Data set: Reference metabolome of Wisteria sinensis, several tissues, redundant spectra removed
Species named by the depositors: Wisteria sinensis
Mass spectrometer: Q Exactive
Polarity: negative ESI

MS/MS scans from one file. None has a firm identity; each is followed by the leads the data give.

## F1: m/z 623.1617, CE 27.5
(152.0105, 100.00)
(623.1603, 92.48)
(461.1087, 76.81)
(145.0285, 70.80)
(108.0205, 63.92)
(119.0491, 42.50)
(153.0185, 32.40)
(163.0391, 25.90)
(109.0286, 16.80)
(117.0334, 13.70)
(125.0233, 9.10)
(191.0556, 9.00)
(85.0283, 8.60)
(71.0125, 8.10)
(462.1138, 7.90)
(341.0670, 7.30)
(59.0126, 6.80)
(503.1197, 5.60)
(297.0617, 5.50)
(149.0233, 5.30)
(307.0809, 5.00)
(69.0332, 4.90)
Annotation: Precursor loses C6H10O5 to 461.1087. Small ions: 108.0205 C4H2N3O-. Formula: undetermined. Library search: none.

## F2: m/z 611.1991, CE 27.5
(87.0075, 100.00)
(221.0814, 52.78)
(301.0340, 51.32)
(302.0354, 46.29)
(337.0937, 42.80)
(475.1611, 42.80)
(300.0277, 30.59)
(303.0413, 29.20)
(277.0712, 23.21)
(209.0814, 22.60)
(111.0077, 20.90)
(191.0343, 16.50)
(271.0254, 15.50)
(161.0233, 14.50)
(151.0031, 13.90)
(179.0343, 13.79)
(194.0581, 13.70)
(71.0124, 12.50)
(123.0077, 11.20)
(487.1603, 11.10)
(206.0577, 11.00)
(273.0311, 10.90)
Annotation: Tentative formulas, best first: C29H31N4O11- 0.09. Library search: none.

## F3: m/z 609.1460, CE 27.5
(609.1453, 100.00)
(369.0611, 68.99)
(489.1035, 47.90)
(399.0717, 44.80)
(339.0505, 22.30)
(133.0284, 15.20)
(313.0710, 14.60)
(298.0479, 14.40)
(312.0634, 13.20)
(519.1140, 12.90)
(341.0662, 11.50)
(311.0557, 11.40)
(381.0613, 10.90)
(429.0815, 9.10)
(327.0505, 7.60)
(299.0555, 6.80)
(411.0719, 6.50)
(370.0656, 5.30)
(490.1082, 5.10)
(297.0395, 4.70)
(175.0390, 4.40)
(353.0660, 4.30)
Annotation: Likely Luteolin 6-C-glucoside 8-C-arabinoside, O=c1cc(-c2ccc(O)c(O)c2)oc2c(C3OC(CO)C(O)C(O)C3O)c(O)c(C3OC(CO)C(O)C(O)C3O)c(O)c12 or a close isomer (C27H30O16, [M-H]-).
Peak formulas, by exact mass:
- m/z 609.1453 C27H29O16- precursor
- m/z 519.1140 C24H23O13- (loss of C3H6O3)
- m/z 489.1035 C23H21O12-
- m/z 411.0719 C21H15O9-
- m/z 399.0717 C20H15O9-
- m/z 381.0613 C20H13O8-
- m/z 369.0611 C19H13O8-
- m/z 353.0660 C19H13O7-
- m/z 341.0662 C18H13O7-
- m/z 339.0505 C18H11O7-
- m/z 327.0505 C17H11O7-
- m/z 312.0634 C17H12O6-•
- m/z 311.0557 C17H11O6-
- m/z 299.0555 C16H11O6-
- m/z 298.0479 C16H10O6-•
Ranked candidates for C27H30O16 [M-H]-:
- Luteolin 6-C-glucoside 8-C-arabinoside, O=c1cc(-c2ccc(O)c(O)c2)oc2c(C3OC(CO)C(O)C(O)C3O)c(O)c(C3OC(CO)C(O)C(O)C3O)c(O)c12 (0.27)
- none of these (0.73)

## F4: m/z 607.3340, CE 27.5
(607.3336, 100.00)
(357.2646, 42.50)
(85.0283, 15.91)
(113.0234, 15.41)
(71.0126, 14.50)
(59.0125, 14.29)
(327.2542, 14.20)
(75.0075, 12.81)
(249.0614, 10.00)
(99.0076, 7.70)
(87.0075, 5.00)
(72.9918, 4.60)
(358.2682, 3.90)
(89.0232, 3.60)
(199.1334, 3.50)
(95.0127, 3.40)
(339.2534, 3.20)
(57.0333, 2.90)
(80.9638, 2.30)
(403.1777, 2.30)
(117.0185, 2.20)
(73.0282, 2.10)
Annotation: Tentative formulas, best first: C30H47N4O9- 0.10. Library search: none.

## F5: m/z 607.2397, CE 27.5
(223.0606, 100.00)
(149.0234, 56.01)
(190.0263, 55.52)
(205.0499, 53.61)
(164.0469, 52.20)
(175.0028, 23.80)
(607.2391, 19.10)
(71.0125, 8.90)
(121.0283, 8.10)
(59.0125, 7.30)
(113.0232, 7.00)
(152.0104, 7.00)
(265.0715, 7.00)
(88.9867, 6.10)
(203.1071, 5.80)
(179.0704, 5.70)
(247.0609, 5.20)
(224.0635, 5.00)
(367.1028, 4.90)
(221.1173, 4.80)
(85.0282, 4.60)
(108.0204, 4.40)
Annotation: Best ion formula, uncertain: C30H39O13-.
Peak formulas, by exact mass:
- m/z 607.2391 C30H39O13- precursor
- m/z 367.1028 C17H19O9-
- m/z 265.0715 C13H13O6-
- m/z 247.0609 C13H11O5-
- m/z 223.0606 C11H11O5-
- m/z 205.0499 C11H9O4-
- m/z 203.1071 C13H15O2-
- m/z 190.0263 C10H6O4-•

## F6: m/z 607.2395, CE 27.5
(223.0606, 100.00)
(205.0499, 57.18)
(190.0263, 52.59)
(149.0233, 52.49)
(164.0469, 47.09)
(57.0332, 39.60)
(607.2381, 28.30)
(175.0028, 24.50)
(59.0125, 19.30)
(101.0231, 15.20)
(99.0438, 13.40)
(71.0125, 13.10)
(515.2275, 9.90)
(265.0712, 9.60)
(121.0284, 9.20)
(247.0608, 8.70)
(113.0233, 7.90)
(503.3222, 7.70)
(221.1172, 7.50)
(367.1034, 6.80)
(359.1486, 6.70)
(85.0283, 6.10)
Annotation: Best ion formula, uncertain: C30H39O13-.

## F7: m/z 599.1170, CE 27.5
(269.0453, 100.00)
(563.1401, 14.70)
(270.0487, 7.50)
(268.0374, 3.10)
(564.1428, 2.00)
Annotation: Tentatively Apiin, O=c1cc(-c2ccc(O)cc2)oc2cc(OC3OC(CO)C(O)C(O)C3OC3OCC(O)(CO)C3O)cc(O)c12 or a related isomer (C26H28O14, [M+Cl]-).
Peak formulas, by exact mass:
- m/z 563.1401 C26H27O14- (loss of HCl)
- m/z 269.0453 C15H9O5-
Ranked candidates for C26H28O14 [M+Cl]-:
- Apiin, O=c1cc(-c2ccc(O)cc2)oc2cc(OC3OC(CO)C(O)C(O)C3OC3OCC(O)(CO)C3O)cc(O)c12 (0.48)
- none of these (0.52)

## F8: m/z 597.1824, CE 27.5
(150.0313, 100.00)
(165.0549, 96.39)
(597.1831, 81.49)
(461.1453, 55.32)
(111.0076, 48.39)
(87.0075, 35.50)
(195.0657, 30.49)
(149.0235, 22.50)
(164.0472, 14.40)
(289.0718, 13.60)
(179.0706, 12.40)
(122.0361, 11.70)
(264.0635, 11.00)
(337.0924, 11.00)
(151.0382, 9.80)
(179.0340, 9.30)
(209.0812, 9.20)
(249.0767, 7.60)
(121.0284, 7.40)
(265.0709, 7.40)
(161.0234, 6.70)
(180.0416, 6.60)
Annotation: Small ions: 150.0313 C6H4N3O2-, 122.0361 C5H4N3O-. Formula: undetermined. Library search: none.

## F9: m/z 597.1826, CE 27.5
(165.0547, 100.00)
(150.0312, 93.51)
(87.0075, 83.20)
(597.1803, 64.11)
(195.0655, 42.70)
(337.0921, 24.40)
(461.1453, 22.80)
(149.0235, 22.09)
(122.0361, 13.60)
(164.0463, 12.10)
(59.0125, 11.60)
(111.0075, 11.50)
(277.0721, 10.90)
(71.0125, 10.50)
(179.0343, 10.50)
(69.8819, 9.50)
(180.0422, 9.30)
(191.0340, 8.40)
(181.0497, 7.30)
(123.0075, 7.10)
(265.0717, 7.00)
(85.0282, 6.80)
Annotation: Small ions: 164.0463 C7H6N3O2-, 150.0312 C6H4N3O2-, 122.0361 C5H4N3O-. Formula: undetermined. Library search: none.

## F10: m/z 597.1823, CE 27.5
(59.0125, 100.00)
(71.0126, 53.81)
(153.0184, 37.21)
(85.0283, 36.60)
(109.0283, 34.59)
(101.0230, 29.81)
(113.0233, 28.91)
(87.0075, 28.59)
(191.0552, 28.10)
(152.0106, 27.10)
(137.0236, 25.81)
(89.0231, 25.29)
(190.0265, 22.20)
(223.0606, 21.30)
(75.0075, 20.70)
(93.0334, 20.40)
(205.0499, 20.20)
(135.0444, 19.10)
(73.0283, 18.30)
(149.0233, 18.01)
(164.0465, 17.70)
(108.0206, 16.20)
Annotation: Small ions: 108.0206 C4H2N3O-. Formula: undetermined. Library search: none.

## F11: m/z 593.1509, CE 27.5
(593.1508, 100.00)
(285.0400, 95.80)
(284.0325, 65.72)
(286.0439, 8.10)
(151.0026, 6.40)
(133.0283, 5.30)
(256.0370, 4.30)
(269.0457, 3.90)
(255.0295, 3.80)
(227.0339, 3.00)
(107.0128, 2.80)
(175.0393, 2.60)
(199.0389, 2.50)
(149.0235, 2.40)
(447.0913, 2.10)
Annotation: Tentatively Veronicastroside, CC1OC(OC2C(Oc3cc(O)c4c(=O)cc(-c5ccc(O)c(O)c5)oc4c3)OC(CO)C(O)C2O)C(O)C(O)C1O or a related isomer (C27H30O15, [M-H]-). Class: Flavonoids.
Peak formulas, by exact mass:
- m/z 593.1508 C27H29O15- precursor
- m/z 285.0400 C15H9O6-
- m/z 284.0325 C15H8O6-•
- m/z 269.0457 C15H9O5-
Ranked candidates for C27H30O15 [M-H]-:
- Veronicastroside, CC1OC(OC2C(Oc3cc(O)c4c(=O)cc(-c5ccc(O)c(O)c5)oc4c3)OC(CO)C(O)C2O)C(O)C(O)C1O (0.58)
- none of these (0.42)

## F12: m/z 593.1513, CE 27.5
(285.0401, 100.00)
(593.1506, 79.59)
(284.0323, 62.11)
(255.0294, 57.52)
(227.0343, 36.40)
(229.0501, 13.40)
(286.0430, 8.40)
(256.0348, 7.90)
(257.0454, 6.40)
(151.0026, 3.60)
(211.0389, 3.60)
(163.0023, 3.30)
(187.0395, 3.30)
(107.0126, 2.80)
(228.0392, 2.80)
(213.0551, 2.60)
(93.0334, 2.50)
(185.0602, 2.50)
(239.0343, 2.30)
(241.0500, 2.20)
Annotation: Tentatively kaempferol-3-O-rutinoside, CC1OC(OCC2OC(Oc3c(-c4ccc(O)cc4)oc4cc(O)cc(O)c4c3=O)C(O)C(O)C2O)C(O)C(O)C1O or a related isomer (C27H30O15, [M-H]-). Class: Flavonoids.
Peak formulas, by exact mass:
- m/z 593.1506 C27H29O15- precursor
- m/z 285.0401 C15H9O6-
- m/z 284.0323 C15H8O6-•
- m/z 257.0454 C14H9O5-
- m/z 229.0501 C13H9O4-
- m/z 227.0343 C13H7O4-
Ranked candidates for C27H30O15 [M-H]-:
- kaempferol-3-O-rutinoside, CC1OC(OCC2OC(Oc3c(-c4ccc(O)cc4)oc4cc(O)cc(O)c4c3=O)C(O)C(O)C2O)C(O)C(O)C1O (0.67)
- Kaempferol-3-O-glucoside-3''-rhamnoside, CC1OC(OC2C(O)C(CO)OC(Oc3c(-c4ccc(O)cc4)oc4cc(O)cc(O)c4c3=O)C2O)C(O)C(O)C1O (0.03)
- Kaempferol-7-O-neohesperidoside, CC1OC(OC2C(Oc3c(-c4ccc(O)cc4)oc4cc(O)cc(O)c4c3=O)OC(CO)C(O)C2O)C(O)C(O)C1O (0.03)
- none of these (0.27)

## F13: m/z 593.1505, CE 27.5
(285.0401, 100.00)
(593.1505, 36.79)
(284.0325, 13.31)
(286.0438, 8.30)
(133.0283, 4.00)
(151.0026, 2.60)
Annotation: Tentatively Veronicastroside, CC1OC(OC2C(Oc3cc(O)c4c(=O)cc(-c5ccc(O)c(O)c5)oc4c3)OC(CO)C(O)C2O)C(O)C(O)C1O or a related isomer (C27H30O15, [M-H]-). Class: Flavonoids.
Peak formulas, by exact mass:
- m/z 593.1505 C27H29O15- precursor
- m/z 285.0401 C15H9O6-
- m/z 284.0325 C15H8O6-•
Ranked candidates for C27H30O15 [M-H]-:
- Veronicastroside, CC1OC(OC2C(Oc3cc(O)c4c(=O)cc(-c5ccc(O)c(O)c5)oc4c3)OC(CO)C(O)C2O)C(O)C(O)C1O (0.59)
- none of these (0.41)

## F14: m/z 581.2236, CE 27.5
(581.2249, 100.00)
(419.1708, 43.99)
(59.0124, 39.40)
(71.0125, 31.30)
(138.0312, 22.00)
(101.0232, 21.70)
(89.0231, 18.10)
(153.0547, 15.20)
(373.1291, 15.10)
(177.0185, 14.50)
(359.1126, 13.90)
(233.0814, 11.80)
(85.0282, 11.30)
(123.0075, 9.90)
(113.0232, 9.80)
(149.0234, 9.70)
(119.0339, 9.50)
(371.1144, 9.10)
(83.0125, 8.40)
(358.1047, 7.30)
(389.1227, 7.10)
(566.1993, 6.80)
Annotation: Precursor loses C6H10O5 to 419.1708. Small ions: 138.0312 C5H4N3O2-. Formula: undetermined. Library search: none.

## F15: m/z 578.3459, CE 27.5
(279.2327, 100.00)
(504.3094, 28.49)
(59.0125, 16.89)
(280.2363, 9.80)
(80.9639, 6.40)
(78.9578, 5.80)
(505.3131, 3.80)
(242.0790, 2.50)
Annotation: Tentatively the lipid LPC 18:2 (C26H50NO7P, [M+CH3COO]-).
Peak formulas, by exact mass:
- m/z 504.3094 C25H47NO7P- (loss of C3H6O2)
- m/z 279.2327 C18H31O2-
